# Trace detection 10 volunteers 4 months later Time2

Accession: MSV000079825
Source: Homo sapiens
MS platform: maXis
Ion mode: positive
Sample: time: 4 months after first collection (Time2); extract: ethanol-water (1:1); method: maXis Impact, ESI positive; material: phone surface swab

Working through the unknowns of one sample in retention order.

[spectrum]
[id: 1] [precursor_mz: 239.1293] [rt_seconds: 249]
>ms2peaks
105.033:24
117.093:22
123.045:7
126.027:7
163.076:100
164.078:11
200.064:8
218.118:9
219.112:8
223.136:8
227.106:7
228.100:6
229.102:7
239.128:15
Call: Ion formula probably C13H19O4+.
Chance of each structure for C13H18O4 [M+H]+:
  1-(2-hydroxypropoxy)propan-2-yl benzoate, CC(O)COCC(C)OC(=O)c1ccccc1 0.32
  1-(1-hydroxypropan-2-yloxy)propan-2-yl benzoate, CC(CO)OCC(C)OC(=O)c1ccccc1 0.04
  not listed 0.64
Annotated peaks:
  m/z 239.128 C13H19O4+ precursor
  m/z 163.076 C10H11O2+ (C3H8O2 lost)
  m/z 123.045 C7H7O2+
  m/z 105.033 C7H5O+

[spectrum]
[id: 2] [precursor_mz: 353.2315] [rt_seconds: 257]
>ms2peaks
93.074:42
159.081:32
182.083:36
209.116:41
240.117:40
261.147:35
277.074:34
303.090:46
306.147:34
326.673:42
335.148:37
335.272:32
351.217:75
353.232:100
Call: Ion formula probably C20H33O5+. Some main peaks are unassigned, so the spectrum may be mixed.

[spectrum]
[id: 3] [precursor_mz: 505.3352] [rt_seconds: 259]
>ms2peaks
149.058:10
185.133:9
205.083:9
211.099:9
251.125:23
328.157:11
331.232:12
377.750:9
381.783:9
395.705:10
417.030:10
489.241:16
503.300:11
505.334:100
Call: Ion formula probably C24H50NaO9+. This ion alone may not settle the call.

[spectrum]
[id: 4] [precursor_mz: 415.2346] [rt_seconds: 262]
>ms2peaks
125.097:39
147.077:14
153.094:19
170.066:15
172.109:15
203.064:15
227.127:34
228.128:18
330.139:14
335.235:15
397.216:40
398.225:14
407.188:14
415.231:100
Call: Ion formula probably C21H35O8+. This ion alone may not settle the call. Some main peaks are unassigned, so the spectrum may be mixed.

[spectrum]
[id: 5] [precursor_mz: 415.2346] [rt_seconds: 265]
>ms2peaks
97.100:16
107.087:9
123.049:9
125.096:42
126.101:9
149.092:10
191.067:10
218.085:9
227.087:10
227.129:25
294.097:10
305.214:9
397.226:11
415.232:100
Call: Ion formula probably C21H35O8+. This ion alone may not settle the call.

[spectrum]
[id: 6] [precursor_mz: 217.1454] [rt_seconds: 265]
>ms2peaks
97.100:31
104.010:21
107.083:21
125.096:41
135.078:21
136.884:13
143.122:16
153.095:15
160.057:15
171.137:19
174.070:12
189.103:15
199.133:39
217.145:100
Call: Ion formula probably C11H21O4+.
Chance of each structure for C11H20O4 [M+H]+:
  azelaic acid monoethyl ester, CCOC(=O)CCCCCCCC(=O)O 0.17
  not listed 0.83
Annotated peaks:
  m/z 217.145 C11H21O4+ precursor
  m/z 199.133 C11H19O3+ (H2O lost)
  m/z 171.137 C10H19O2+ (CH2O2 lost)
  m/z 125.096 C8H13O+ (C3H8O3 lost)
  m/z 97.100 C7H13+

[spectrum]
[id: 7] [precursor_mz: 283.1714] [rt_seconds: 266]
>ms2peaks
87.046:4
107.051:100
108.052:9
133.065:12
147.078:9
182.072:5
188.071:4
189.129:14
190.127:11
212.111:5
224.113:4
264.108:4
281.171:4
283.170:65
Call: Ion formula probably C19H23O2+.
Annotated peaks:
  m/z 283.170 C19H23O2+ precursor
  m/z 189.129 C13H17O+ (C6H6O lost)
  m/z 133.065 C9H9O+
  m/z 107.051 C7H7O+
  m/z 87.046 C4H7O2+

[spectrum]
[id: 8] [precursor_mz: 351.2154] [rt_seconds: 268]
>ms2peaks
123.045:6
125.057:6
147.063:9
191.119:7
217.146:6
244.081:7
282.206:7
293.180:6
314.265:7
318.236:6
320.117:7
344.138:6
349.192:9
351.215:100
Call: Ion formula probably C18H32NaO5+. This ion alone may not settle the call.

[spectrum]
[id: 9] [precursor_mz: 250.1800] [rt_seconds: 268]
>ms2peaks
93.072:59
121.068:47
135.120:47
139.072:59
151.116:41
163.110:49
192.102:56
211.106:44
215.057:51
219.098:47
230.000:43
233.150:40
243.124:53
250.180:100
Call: Ion formula probably C15H24NO2+.

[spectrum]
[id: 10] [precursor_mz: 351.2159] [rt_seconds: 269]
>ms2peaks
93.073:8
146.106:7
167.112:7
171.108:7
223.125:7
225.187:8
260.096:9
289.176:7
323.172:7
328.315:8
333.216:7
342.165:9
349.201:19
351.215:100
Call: Ion formula probably C18H32NaO5+. This ion alone may not settle the call.

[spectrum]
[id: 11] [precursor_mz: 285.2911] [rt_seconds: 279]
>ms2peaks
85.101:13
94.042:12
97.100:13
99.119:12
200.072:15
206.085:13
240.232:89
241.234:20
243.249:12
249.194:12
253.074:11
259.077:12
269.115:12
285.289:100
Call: Ion formula probably C17H37N2O+. A better scan would help confirm this.

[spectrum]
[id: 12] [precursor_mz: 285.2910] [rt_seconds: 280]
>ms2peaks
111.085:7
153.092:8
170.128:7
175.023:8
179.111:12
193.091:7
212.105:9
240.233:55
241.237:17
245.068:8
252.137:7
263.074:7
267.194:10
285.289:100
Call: Ion formula probably C17H37N2O+. A better scan would help confirm this.

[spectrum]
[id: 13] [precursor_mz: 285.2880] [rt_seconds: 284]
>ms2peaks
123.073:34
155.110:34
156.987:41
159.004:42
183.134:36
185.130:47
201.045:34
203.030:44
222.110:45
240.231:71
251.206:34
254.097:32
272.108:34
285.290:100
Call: Ion formula probably C17H37N2O+. A better scan would help confirm this. Some main peaks are unassigned, so the spectrum may be mixed.

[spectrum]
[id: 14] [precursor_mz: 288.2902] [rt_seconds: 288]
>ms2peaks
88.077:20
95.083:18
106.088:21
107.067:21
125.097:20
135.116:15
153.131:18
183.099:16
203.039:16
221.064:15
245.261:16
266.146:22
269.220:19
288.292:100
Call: Ion formula probably C17H38NO2+. A better scan would help confirm this. Some main peaks are unassigned, so the spectrum may be mixed.

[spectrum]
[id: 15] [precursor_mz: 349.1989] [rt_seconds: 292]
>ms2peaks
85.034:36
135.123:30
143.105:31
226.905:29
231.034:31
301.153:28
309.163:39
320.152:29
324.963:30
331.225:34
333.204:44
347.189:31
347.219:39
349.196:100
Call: Ion formula probably C18H30NaO5+. This ion alone may not settle the call. Some main peaks are unassigned, so the spectrum may be mixed.

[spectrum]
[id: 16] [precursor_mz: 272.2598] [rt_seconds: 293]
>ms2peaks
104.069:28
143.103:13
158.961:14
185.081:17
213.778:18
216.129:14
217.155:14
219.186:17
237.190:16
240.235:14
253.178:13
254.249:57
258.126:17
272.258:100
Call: Ion formula probably C16H34NO2+.

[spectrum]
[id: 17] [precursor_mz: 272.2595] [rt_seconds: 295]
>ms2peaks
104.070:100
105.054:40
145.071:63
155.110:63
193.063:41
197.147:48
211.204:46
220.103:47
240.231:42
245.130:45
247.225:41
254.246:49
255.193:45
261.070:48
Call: Ion formula probably C16H34NO2+. Some main peaks are unassigned, so the spectrum may be mixed.

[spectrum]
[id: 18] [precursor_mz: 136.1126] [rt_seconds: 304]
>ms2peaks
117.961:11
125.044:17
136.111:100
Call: Ion formula probably C9H14N+. A better scan would help confirm this.

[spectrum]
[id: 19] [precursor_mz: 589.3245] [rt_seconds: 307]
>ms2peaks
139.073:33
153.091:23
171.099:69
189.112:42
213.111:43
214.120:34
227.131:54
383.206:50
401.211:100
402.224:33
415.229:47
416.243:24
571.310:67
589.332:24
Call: Ion formula probably C29H49O12+. A better scan would help confirm this.

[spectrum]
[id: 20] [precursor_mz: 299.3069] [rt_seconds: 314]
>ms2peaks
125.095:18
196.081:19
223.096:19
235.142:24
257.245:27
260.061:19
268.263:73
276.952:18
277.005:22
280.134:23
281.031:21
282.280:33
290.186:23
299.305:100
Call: Ion formula probably C18H39N2O+. A better scan would help confirm this. Some main peaks are unassigned, so the spectrum may be mixed.

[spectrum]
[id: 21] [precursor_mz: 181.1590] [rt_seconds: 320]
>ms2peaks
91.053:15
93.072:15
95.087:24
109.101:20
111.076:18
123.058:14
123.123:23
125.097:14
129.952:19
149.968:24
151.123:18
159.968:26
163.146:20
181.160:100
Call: Composition C12H21O+; not identified further. A better scan would help confirm this.

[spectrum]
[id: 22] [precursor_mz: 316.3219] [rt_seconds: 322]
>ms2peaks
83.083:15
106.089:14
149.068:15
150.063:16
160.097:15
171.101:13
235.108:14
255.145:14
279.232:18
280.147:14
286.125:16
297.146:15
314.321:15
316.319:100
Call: Ion formula probably C19H42NO2+. A better scan would help confirm this. Some main peaks are unassigned, so the spectrum may be mixed.

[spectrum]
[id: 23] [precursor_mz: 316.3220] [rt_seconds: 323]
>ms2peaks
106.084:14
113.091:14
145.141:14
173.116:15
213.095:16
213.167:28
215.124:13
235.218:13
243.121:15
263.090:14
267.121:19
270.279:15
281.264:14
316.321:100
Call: Ion formula probably C19H42NO2+. A better scan would help confirm this. Some main peaks are unassigned, so the spectrum may be mixed.

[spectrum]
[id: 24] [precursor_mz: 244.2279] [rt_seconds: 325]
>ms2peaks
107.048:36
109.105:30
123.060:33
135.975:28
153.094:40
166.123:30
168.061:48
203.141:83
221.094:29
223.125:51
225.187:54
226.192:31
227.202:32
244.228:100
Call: Ion formula probably C14H30NO2+. A better scan would help confirm this. Some main peaks are unassigned, so the spectrum may be mixed.

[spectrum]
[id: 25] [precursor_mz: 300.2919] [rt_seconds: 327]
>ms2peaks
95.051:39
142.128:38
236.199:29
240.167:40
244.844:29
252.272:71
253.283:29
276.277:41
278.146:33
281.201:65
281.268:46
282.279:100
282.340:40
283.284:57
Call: Ion formula probably C18H38NO2+. Some main peaks are unassigned, so the spectrum may be mixed.

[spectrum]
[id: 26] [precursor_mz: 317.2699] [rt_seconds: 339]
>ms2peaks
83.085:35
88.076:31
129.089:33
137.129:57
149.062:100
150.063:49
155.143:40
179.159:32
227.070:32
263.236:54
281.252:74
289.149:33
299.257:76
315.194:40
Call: Ion formula probably C18H37O4+. Some main peaks are unassigned, so the spectrum may be mixed.

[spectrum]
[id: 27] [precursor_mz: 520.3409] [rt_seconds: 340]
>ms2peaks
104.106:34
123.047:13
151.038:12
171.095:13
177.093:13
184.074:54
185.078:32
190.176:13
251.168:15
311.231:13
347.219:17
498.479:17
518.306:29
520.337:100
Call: Ion formula probably C26H51NO7P+. A better scan would help confirm this.

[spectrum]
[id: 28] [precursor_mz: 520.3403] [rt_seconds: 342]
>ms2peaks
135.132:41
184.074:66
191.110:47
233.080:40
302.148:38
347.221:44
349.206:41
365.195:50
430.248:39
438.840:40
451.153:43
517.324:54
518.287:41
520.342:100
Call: Ion formula probably C26H51NO7P+. A better scan would help confirm this.

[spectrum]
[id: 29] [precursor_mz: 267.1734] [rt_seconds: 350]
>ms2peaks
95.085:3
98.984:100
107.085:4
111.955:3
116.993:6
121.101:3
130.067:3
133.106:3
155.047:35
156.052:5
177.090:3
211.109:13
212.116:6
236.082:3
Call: Likely Tributyl phosphate, CCCCOP(=O)(OCCCC)OCCCC (C12H27O4P, [M+H]+).
Chance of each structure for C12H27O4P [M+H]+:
  Tributyl phosphate, CCCCOP(=O)(OCCCC)OCCCC 0.88
  not listed 0.12
Annotated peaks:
  m/z 211.109 C8H20O4P+ (C4H8 lost)
  m/z 155.047 C4H12O4P+
  m/z 98.984 H4O4P+
